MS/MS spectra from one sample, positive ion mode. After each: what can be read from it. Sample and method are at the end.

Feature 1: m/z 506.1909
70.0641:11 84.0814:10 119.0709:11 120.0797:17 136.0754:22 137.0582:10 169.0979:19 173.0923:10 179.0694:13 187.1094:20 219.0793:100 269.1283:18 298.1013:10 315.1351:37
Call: Probably not a sample metabolite as such: calcium adduct ion, CaC15H38N4O10S+. Retention time: 3.3 min.

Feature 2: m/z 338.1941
70.0650:20[C4H8N+] 91.0536:21[C7H7+] 120.0804:100[C8H10N+] 129.1020:21 130.0648:49[C9H8N+] 130.0856:39[C6H12NO2+] 141.1020:61 143.1176:21 147.1124:52 169.0970:68 172.0754:28[C11H10NO+] 175.0860:51 200.0704:24 246.1810:22[C14H25NNaO+ (C2H4O4 lost)]
Call: Tentatively COC(=O)CCC(=O)OCCN1C(C)(C)CC(O)CC1(C)C (C16H29NO5, [M+Na]+). This ion alone may not settle the call. Retention time: 3.2 min.

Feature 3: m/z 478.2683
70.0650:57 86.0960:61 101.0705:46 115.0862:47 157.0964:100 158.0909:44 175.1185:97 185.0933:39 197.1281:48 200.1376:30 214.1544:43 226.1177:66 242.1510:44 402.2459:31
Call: Small ions: 115.0862 C5H11N2O+, 101.0705 C4H9N2O+, 86.0960 C5H12N+, 70.0650 C4H8N+. Often a marker: 86.0960 (leucine or isoleucine immonium), 70.0650 (proline immonium); isomers are possible. Formula: undetermined. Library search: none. Retention time: 3.2 min.

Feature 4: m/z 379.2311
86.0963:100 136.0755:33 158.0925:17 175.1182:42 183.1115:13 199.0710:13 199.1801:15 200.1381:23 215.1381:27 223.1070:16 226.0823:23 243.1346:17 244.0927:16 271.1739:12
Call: Small ions: 86.0963 C5H12N+. Often a marker: 86.0963 (leucine or isoleucine immonium); isomers are possible. Formula: undetermined. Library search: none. Retention time: 3.3 min.

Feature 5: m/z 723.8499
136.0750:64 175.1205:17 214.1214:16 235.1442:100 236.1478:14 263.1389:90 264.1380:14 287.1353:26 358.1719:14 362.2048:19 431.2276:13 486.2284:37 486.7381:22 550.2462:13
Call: Formula: undetermined. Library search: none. Retention time: 3.3 min.

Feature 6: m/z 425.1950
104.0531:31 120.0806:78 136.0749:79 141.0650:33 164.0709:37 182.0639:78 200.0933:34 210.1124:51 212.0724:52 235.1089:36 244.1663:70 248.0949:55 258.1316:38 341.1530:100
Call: Formula: undetermined. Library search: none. Retention time: 3.2 min.

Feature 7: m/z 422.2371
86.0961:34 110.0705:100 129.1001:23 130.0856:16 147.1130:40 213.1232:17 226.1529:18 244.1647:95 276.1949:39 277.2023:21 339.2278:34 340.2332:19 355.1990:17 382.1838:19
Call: Small ions: 86.0961 C5H12N+. Often a marker: 86.0961 (leucine or isoleucine immonium); isomers are possible. Formula: undetermined. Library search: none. Retention time: 3.3 min.

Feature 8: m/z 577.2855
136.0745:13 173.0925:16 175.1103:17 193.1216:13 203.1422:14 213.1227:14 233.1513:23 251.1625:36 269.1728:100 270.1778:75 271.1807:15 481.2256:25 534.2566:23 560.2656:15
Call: Formula: undetermined. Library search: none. Retention time: 3.4 min.

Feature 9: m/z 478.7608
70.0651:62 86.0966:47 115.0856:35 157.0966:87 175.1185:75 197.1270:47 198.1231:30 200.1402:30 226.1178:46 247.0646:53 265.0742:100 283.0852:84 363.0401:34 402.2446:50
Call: Small ions: 115.0856 C5H11N2O+, 86.0966 C5H12N+, 70.0651 C4H8N+. Often a marker: 86.0966 (leucine or isoleucine immonium), 70.0651 (proline immonium); isomers are possible. Formula: undetermined. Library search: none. Retention time: 3.3 min.

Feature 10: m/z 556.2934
70.0645:7[C4H8N+] 86.0981:6[C5H12N+] 110.0689:5 116.0699:9[C5H10NO2+] 120.0781:5 129.1013:6[C6H13N2O+] 136.0760:17[C8H10NO+] 162.0544:17[C9H8NO2+] 209.0904:12 213.1232:100[C10H17N2O3+] 214.1270:11 227.1006:28 233.1289:5[C13H17N2O2+] 245.1132:10[C10H17N2O5+]
Call: Likely formula C25H41N5O9 ([M+H]+, ion C25H42N5O9+). This scan alone may not settle the call. Retention time: 3.3 min.
Possible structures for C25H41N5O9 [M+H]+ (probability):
- CC(=O)NC(C(=O)NC(C(=O)NC(C(=O)N1CCCC1C(=O)N1CCCC1C(=O)O)C(C)C)C(C)O)C(C)O (in silico), p=19%
- something else, p=81%

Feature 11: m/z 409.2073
86.0963:38[C5H12N+] 136.0755:29[C8H10NO+] 138.0908:12[C8H12NO+] 141.1018:35[C7H13N2O+] 155.1174:64[C8H15N2O+] 156.1197:6 165.0547:17[C9H9O3+] 166.0858:9[C9H12NO2+] 169.0968:6[C8H13N2O2+] 182.0810:18[C9H12NO3+] 183.1121:46[C9H15N2O2+] 200.1391:100[C9H18N3O2+] 201.1421:9 333.1417:6[C17H21N2O5+ (C2H8N2O lost)]
Call: [M+H]+ of C19H28N4O6; a weak lead is Asn-Leu-Tyr, CC(C)CC(NC(=O)C(N)CC(N)=O)C(=O)NC(Cc1ccc(O)cc1)C(=O)O or something close to it. Class: Polypeptides. Retention time: 3.2 min.
Possible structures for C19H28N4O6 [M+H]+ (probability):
- Asn-Leu-Tyr, CC(C)CC(NC(=O)C(N)CC(N)=O)C(=O)NC(Cc1ccc(O)cc1)C(=O)O, p=42%
- Asn-Ile-Tyr, CCC(C)C(NC(=O)C(N)CC(N)=O)C(=O)NC(Cc1ccc(O)cc1)C(=O)O, p=10%
- something else, p=48%

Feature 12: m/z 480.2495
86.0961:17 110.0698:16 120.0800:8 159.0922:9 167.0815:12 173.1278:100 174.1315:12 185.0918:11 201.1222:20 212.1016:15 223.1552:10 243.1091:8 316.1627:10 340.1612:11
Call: Small ions: 86.0961 C5H12N+. Often a marker: 86.0961 (leucine or isoleucine immonium); isomers are possible. Candidate ion formulas, none certain: C27H34N3O5+ 0.10. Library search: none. Retention time: 3.3 min.

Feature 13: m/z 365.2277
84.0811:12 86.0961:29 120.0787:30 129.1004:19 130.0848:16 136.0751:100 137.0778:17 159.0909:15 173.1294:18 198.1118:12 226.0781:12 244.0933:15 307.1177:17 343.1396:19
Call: Likely formula C19H29N3O4 ([M+H]+, ion C19H30N3O4+). The selected precursor is its M+1 isotope peak. Retention time: 3.4 min.

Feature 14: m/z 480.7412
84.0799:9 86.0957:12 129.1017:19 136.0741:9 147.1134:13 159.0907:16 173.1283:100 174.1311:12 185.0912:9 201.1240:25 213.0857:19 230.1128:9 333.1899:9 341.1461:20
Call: Small ions: 86.0957 C5H12N+, 84.0799 C5H10N+. Formula: undetermined. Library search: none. Retention time: 3.4 min.

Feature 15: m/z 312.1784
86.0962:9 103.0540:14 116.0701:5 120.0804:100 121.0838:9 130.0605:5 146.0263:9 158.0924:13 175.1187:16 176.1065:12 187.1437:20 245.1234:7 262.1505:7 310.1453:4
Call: Small ions: 116.0701 C5H10NO2+, 86.0962 C5H12N+. Formula: undetermined. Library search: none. Retention time: 3.2 min.

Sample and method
Organism or sample type: Acinonyx jubatus
Acquired on: maXis
Run details: health: healthy; material: feces; method: C18 positive ESI maXis; treatment: original diet (Special Beef)
Dataset: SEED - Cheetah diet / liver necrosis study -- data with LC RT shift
